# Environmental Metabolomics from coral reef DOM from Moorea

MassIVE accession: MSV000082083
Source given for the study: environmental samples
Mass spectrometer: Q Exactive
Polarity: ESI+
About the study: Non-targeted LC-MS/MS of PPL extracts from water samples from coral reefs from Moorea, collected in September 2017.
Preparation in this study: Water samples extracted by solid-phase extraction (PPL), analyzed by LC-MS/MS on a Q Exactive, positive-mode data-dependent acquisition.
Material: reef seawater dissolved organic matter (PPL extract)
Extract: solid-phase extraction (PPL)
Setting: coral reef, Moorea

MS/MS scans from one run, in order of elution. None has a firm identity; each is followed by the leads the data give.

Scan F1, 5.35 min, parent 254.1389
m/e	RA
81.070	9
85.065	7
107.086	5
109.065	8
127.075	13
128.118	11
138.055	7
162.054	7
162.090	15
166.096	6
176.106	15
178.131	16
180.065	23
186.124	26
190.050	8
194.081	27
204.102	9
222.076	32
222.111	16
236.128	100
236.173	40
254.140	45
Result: Composition C13H20NO4+; not identified further. A better scan would help confirm this.

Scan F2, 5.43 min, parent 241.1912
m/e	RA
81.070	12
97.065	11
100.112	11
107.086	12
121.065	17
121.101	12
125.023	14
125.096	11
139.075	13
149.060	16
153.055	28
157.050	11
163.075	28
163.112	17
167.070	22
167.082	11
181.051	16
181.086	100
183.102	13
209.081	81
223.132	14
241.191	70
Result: Composition C13H25N2O2+; not identified further. A better scan would help confirm this. Much of the strong signal is not assigned to this ion.

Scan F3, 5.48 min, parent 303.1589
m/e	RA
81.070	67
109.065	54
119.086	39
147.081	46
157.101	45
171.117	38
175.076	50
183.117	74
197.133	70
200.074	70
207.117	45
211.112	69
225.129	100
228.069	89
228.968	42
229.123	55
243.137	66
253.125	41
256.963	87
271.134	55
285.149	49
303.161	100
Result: Losses from the precursor: H2O to 285.149, C2H4O2 to 243.137, C5H8O4 to 171.117, C6H10O4 to 157.101. Low-mass fragments fit 171.117 C13H15+, 157.101 C12H13+, 119.086 C9H11+, 109.065 C7H9O+, 81.070 C6H9+. No formula scored well. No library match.

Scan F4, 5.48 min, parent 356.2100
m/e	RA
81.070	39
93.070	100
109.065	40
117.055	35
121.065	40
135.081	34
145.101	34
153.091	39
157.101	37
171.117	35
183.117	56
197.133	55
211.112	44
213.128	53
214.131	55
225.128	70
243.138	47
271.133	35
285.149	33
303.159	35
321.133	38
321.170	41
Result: Reads as calcium adduct ion (CaC15H35NO4Na+).

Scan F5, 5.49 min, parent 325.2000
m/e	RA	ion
95.049	44	C6H7O+
105.070	39	C8H9+
107.086	35	C8H11+
115.075	43	C6H11O2+
119.086	37	C9H11+
131.086	35
133.101	54	C10H13+
145.101	39
151.112	61	C10H15O+
157.101	43	C12H13+
159.117	37	C12H15+
161.096	50	C11H13O+
169.101	40	C13H13+
175.112	41	C12H15O+
197.133	63	C15H17+
211.149	66	C16H19+
215.143	89	C15H19O+
229.159	65	C16H21O+ loss of C2H8O4
239.143	56	C17H19O+ loss of CH10O4
257.154	100	C17H21O2+ loss of CH8O3
275.164	54	C17H23O3+ loss of CH6O2
325.202	41	precursor
Result: C18H29O5+; most likely C18H28O5 as [M+H]+. No structure assigned.

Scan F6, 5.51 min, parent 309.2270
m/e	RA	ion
105.070	9	C8H9+
107.086	9	C8H11+
115.076	10	C6H11O2+
117.091	100	C6H13O2+
119.086	8	C9H11+
129.055	10	C6H9O3+
133.101	18	C10H13+
135.117	10	C10H15+
145.101	8
157.101	10	C12H13+
159.117	9	C12H15+
161.096	10	C11H13O+
175.133	16	C9H19O3+
189.091	8
203.106	10
217.121	9
231.101	12
231.137	9
245.154	8
250.108	10
273.149	9
291.160	9
Result: C15H33O6+; most likely C15H32O6 as [M+H]+. No structure assigned. A better scan would help confirm this.

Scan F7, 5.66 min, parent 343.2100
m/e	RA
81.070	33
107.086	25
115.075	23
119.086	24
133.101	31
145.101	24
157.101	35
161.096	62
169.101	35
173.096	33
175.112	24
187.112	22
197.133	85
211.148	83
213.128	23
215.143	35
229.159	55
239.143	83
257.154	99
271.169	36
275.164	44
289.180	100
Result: Low-mass fragments fit 169.101 C13H13+, 157.101 C12H13+, 133.101 C10H13+, 119.086 C9H11+, 115.075 C6H11O2+, 107.086 C8H11+, 81.070 C6H9+. No formula scored well. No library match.

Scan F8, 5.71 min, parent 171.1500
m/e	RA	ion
83.086	12	C6H11+ loss of C3H8N2O
89.071	72	C3H9N2O+ loss of C6H10
93.070	2
111.008	2
111.044	8
139.003	3
153.091	4
171.149	100	precursor
Result: C9H19N2O+; most likely C9H18N2O as [M+H]+. No structure assigned.
Candidates for C9H18N2O [M+H]+, with the chance of each: 3-Cyclohexyl-1,1-dimethylurea, CN(C)C(=O)NC1CCCCC1, p=0.14; 1-Cyclohexyl-3-ethylurea, CCNC(=O)NC1CCCCC1, p=0.05; something else, p=0.81

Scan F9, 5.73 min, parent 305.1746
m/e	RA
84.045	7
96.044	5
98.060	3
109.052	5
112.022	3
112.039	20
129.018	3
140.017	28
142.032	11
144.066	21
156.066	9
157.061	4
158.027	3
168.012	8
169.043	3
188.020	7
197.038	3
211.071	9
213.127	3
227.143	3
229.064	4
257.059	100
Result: Ion formula probably C18H25O4+. A better scan would help confirm this. Much of the strong signal is not assigned to this ion.

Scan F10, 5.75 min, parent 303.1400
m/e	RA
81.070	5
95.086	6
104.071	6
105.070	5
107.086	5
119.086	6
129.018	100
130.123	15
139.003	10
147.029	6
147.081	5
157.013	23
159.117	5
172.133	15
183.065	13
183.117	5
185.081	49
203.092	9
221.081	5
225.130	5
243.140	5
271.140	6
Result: Low-mass fragments fit 119.086 C9H11+, 104.071 C4H10NO2+, 95.086 C7H11+. No formula scored well. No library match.

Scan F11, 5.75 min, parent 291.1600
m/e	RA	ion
81.070	20	C6H9+
87.044	32	C4H7O2+
101.060	30	C5H9O2+
107.086	23	C8H11+
119.086	19	C9H11+
121.101	21	C9H13+
131.086	31
145.101	52
149.096	26	C10H13O+
157.101	32	C12H13+
163.112	26	C11H15O+
171.117	23	C13H15+
173.096	30	C12H13O+
185.096	20	C13H13O+
191.107	100	C12H15O2+
199.148	30	C15H19+ loss of C2H4O4
213.164	23	C16H21+ loss of CH2O4
223.132	42
241.161	39
259.169	20
273.185	19
291.161	24	precursor
Result: Ion formula probably C17H23O4+.

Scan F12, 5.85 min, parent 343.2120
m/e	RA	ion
81.070	31	C6H9+
93.070	26	C7H9+
95.086	19	C7H11+
102.055	100
105.070	19	C8H9+
107.086	19	C8H11+
109.065	17	C7H9O+
119.086	21	C9H11+
131.086	27
133.101	18	C10H13+
145.101	18
147.117	24	C11H15+
149.097	25	C10H13O+
157.101	23	C12H13+
173.096	16	C12H13O+
197.135	17
211.150	20
239.144	19	C17H19O+
257.154	24	C17H21O2+ loss of CH10O4
271.169	23	C18H23O2+ loss of H8O4
289.178	17
297.990	21
Result: C18H31O6+; most likely C18H30O6 as [M+H]+. No structure assigned.

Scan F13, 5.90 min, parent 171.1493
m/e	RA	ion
83.086	11	C6H11+ loss of C3H8N2O
89.071	67	C3H9N2O+ loss of C6H10
93.070	1
97.065	2
111.044	3
111.080	1
135.117	2
153.091	2
171.149	100	precursor
Result: C9H19N2O+; most likely C9H18N2O as [M+H]+. No structure assigned.
Candidates for C9H18N2O [M+H]+, with the chance of each: 3-Cyclohexyl-1,1-dimethylurea, CN(C)C(=O)NC1CCCCC1, p=0.15; 1-Cyclohexyl-3-ethylurea, CCNC(=O)NC1CCCCC1, p=0.05; something else, p=0.80

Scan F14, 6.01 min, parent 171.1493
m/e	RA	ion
83.086	12	C6H11+ loss of C3H8N2O
89.071	68	C3H9N2O+ loss of C6H10
93.070	2
97.065	2
109.101	4	C8H13+ loss of CH6N2O
111.044	3
111.081	2
153.091	2
171.149	100	precursor
Result: C9H19N2O+; most likely C9H18N2O as [M+H]+. No structure assigned.
Candidates for C9H18N2O [M+H]+, with the chance of each: 3-Cyclohexyl-1,1-dimethylurea, CN(C)C(=O)NC1CCCCC1, p=0.14; 1-Cyclohexyl-3-ethylurea, CCNC(=O)NC1CCCCC1, p=0.05; something else, p=0.81

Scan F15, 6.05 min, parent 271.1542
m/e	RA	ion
105.070	42	C8H9+
119.086	69	C9H11+
123.081	27	C8H11O+
133.101	77	C10H13+
147.081	39	C10H11O+
151.076	83	C9H11O2+
161.096	100	C11H13O+
165.055	86
165.091	75	C10H13O2+
179.071	52
179.107	65	C11H15O2+ loss of C3H8O3
189.091	37	C12H13O2+ loss of C2H10O3
193.086	42	C11H13O3+ loss of C3H10O2
193.122	62	C12H17O2+ loss of C2H6O3
197.117	35	C11H17O3+ loss of C3H6O2
197.133	41
207.066	27
207.102	84	C12H15O3+ loss of C2H8O2
221.117	77	C13H17O3+ loss of CH6O2
225.076	57
239.091	35
239.126	40
Result: C14H23O5+; most likely C14H22O5 as [M+H]+. No structure assigned.

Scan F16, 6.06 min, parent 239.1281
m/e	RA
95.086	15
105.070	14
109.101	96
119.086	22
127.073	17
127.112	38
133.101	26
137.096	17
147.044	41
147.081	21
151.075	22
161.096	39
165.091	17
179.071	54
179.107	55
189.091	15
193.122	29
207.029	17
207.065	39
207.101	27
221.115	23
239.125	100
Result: Losses from the precursor: CH4O to 207.101, CH2O2 to 193.122, C2H4O2 to 179.107. Formula candidates: C13H19O4+ 0.90. The first would be C13H18O4 as [M+H]+. Under C13H19O4+: fragments: 207.101 C12H15O3+, 193.122 C12H17O2+, 189.091 C12H13O2+, 179.107 C11H15O2+, 179.071 C10H11O3+, 165.091 C10H13O2+, 161.096 C11H13O+, 151.075 C9H11O2+, 147.081 C10H11O+, 137.096 C9H13O+, 133.101 C10H13+, 127.112 C8H15O+, 119.086 C9H11+, 109.101 C8H13+, 105.070 C8H9+, 95.086 C7H11+. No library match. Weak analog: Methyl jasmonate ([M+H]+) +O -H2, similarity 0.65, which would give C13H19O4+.

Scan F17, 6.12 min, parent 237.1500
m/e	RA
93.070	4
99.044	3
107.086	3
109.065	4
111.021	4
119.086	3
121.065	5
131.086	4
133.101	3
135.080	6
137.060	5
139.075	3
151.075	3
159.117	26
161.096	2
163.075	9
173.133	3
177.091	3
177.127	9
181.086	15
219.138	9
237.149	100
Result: Low-mass fragments fit 173.133 C13H17+, 159.117 C12H15+, 151.075 C9H11O2+, 137.060 C8H9O2+, 135.080 C9H11O+, 133.101 C10H13+, 121.065 C8H9O+, 119.086 C9H11+, 109.065 C7H9O+, 107.086 C8H11+, 99.044 C5H7O2+, 93.070 C7H9+. No formula scored well. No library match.

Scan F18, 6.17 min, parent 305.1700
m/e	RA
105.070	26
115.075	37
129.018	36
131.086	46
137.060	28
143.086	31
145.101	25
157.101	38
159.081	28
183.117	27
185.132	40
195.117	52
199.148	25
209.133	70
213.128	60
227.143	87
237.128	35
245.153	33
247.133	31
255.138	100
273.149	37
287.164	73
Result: Low-mass fragments fit 157.101 C12H13+, 143.086 C11H11+, 129.018 C5H5O4+, 115.075 C6H11O2+, 105.070 C8H9+. No formula scored well. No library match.

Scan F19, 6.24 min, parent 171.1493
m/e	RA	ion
83.086	13	C6H11+ loss of C3H8N2O
89.071	66	C3H9N2O+ loss of C6H10
93.070	4	C7H9+ loss of C2H10N2O
95.086	6	C7H11+ loss of C2H8N2O
97.065	3	C6H9O+ loss of C3H10N2
107.086	3	C8H11+ loss of CH8N2O
109.101	10	C8H13+ loss of CH6N2O
111.044	3
111.080	5	C7H11O+ loss of C2H8N2
115.054	2
135.117	7
139.075	6
143.049	4
153.091	2
153.127	9
171.149	100	precursor
Result: C9H19N2O+; most likely C9H18N2O as [M+H]+. No structure assigned.
Candidates for C9H18N2O [M+H]+, with the chance of each: 3-Cyclohexyl-1,1-dimethylurea, CN(C)C(=O)NC1CCCCC1, p=0.14; 1-Cyclohexyl-3-ethylurea, CCNC(=O)NC1CCCCC1, p=0.05; something else, p=0.81

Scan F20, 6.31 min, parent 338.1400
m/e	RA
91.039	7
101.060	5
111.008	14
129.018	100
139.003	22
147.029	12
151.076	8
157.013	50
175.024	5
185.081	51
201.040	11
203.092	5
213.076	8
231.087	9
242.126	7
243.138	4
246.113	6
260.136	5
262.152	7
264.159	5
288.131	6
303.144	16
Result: Low-mass fragments fit 151.076 C9H11O2+, 147.029 C5H7O5+, 129.018 C5H5O4+, 111.008 C5H3O3+, 91.039 C3H7O3+. No formula scored well. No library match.

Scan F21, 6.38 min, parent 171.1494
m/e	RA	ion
83.086	12	C6H11+ loss of C3H8N2O
89.071	67	C3H9N2O+ loss of C6H10
93.070	3
95.086	5	C7H11+ loss of C2H8N2O
97.065	2
107.086	1
109.101	2
111.008	4
111.044	3
111.081	4	C7H11O+ loss of C2H8N2
125.096	2
135.117	2
139.003	7
139.075	2
153.091	2
153.128	2
157.013	1
171.149	100	precursor
Result: C9H19N2O+; most likely C9H18N2O as [M+H]+. No structure assigned.
Candidates for C9H18N2O [M+H]+, with the chance of each: 3-Cyclohexyl-1,1-dimethylurea, CN(C)C(=O)NC1CCCCC1, p=0.14; 1-Cyclohexyl-3-ethylurea, CCNC(=O)NC1CCCCC1, p=0.05; something else, p=0.81

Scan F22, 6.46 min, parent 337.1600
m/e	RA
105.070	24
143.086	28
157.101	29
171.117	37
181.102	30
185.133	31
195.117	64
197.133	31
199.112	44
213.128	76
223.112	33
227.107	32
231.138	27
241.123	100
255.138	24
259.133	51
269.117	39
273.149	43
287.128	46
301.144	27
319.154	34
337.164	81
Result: Reads as calcium adduct ion (CaC13H31NO4S+).
